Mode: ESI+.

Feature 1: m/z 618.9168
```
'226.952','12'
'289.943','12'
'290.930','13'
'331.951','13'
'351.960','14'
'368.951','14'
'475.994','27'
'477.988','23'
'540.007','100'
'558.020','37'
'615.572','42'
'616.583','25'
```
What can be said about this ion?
Likely inorganic or metal-containing ion. A better scan would help confirm this. Confidence 0.78. RT = 12.4 min

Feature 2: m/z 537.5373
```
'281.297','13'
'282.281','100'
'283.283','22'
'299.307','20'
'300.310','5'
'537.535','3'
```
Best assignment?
Tentatively N-[2-(hexadecanoylamino)ethyl]hexadecanamide, CCCCCCCCCCCCCCCC(=O)NCCNC(=O)CCCCCCCCCCCCCCC or a related isomer (C34H68N2O2, [M+H]+). Confidence 0.68. RT = 11.9 min.
Structure candidates for C34H68N2O2 [M+H]+, most likely first: N-[2-(hexadecanoylamino)ethyl]hexadecanamide, CCCCCCCCCCCCCCCC(=O)NCCNC(=O)CCCCCCCCCCCCCCC: 0.68; something else: 0.32
Peak assignments: 281.297 = C18H37N2+; 282.281 = C18H36NO+; 299.307 = C18H39N2O+; 537.535 = C34H69N2O2+ precursor

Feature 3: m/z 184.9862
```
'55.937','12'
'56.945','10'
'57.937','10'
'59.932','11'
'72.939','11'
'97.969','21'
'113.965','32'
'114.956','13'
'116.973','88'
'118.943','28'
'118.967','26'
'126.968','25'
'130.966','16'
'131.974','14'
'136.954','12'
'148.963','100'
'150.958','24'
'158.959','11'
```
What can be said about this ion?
Likely inorganic or metal-containing ion. Confidence 0.80. RT = 13.3 min

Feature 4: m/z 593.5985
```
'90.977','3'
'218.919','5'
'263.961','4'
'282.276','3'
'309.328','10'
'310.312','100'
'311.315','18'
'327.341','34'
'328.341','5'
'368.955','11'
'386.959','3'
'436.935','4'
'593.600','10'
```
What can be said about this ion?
Likely CCCCCCCCCCCCCCCCCC(=O)NCCNC(=O)CCCCCCCCCCCCCCCCC or a close isomer (C38H76N2O2, [M+H]+). Class: Fatty Acyls. Confidence 0.74. RT = 11.9 min.
Structure candidates for C38H76N2O2 [M+H]+, most likely first: CCCCCCCCCCCCCCCCCC(=O)NCCNC(=O)CCCCCCCCCCCCCCCCC: 0.74; something else: 0.26
Peak assignments: 309.328 = C20H41N2+; 310.312 = C20H40NO+; 593.600 = C38H77N2O2+ precursor

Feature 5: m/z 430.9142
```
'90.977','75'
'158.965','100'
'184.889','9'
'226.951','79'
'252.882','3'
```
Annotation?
Likely salt cluster ion: C6H6O12Na7+. Confidence 0.84. RT = 13.2 min

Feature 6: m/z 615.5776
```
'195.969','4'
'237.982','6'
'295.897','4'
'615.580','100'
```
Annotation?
Likely inorganic or metal-containing ion. Confidence 0.80. RT = 11.8 min

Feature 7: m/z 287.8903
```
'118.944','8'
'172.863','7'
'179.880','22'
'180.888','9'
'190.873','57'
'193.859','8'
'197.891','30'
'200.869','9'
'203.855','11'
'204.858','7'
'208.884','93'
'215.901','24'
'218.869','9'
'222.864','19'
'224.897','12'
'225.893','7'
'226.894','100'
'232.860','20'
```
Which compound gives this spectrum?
Likely inorganic or metal-containing ion. Confidence 0.80. RT = 13.3 min

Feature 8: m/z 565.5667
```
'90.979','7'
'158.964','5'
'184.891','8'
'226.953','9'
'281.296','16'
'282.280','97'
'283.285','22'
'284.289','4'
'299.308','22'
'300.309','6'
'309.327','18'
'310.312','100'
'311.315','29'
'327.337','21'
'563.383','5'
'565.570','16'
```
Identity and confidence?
Likely N-[2-(hexadecanoylamino)ethyl]octadecanamide, CCCCCCCCCCCCCCCCCC(=O)NCCNC(=O)CCCCCCCCCCCCCCC or a close isomer (C36H72N2O2, [M+H]+). Confidence 0.73. RT = 13.1 min.
Structure candidates for C36H72N2O2 [M+H]+, most likely first: N-[2-(hexadecanoylamino)ethyl]octadecanamide, CCCCCCCCCCCCCCCCCC(=O)NCCNC(=O)CCCCCCCCCCCCCCC: 0.73; something else: 0.27
Peak assignments: 281.296 = C18H37N2+; 282.280 = C18H36NO+; 309.327 = C20H41N2+; 310.312 = C20H40NO+; 327.337 = C20H43N2O+; 565.570 = C36H73N2O2+ precursor

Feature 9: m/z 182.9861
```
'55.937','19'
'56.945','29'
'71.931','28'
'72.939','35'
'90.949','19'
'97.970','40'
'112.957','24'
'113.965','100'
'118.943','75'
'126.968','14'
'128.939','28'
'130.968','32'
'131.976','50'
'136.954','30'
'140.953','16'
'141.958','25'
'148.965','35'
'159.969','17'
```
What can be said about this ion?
Likely inorganic or metal-containing ion. Confidence 0.80. RT = 13.4 min

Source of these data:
MS platform: maXis
This injection: run type: blank; method: C18 reverse phase, positive ESI, maXis Impact
Project: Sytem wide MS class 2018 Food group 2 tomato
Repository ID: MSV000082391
